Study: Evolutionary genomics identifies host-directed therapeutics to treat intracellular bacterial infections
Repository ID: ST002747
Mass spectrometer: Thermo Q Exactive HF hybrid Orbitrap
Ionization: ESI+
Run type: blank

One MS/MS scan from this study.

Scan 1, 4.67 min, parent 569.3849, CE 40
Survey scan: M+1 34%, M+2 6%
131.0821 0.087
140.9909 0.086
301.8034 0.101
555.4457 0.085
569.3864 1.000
The ion is C30H58NaO6S+. This ion alone may not settle the call.
